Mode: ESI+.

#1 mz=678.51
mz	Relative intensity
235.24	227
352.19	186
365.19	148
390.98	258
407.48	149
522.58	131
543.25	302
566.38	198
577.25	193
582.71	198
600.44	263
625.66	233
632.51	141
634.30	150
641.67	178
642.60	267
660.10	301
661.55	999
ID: Tentative composition C36H73NO8P+. Observed at 96.2 min. Energy setting: 35.

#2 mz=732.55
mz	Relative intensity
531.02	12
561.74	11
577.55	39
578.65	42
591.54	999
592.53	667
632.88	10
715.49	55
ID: Likely formula C40H78NO8P ([M+H]+, ion C40H79NO8P+). Observed at 96.3 min. Energy setting: 35.

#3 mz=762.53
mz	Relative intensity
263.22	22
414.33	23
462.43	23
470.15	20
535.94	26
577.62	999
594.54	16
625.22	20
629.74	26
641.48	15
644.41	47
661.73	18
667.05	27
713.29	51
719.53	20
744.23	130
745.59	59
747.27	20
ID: Tentative composition C40H77NO10P+. A better scan would help confirm this. Observed at 96.4 min. Energy setting: 35.

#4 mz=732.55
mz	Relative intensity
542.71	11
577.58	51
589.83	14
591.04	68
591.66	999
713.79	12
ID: Tentative composition C40H79NO8P+. A better scan would help confirm this. Observed at 96.4 min. Energy setting: 35.

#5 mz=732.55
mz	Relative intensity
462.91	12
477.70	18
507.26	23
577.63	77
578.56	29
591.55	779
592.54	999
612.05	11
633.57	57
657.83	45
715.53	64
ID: Tentative composition C40H79NO8P+. Observed at 96.4 min. Energy setting: 35.

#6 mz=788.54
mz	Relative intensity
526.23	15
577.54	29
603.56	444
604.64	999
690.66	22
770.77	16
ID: Tentative composition C42H79NO10P+. A better scan would help confirm this. Observed at 96.3 min. Energy setting: 35.

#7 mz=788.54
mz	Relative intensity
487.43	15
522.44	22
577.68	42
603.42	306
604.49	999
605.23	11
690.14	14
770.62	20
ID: Tentative composition C42H79NO10P+. Observed at 96.4 min. Energy setting: 35.

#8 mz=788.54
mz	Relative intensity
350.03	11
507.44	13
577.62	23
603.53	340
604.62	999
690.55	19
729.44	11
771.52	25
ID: Tentative composition C42H79NO10P+. Observed at 96.4 min. Energy setting: 35.

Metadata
Listed for the study as a whole: food metagenome, blank sample
Mass spectrometer: LTQ-FT (Thermo Fisher Scientific)
Sample metadata: food: Bread; organism: food metagenome
Data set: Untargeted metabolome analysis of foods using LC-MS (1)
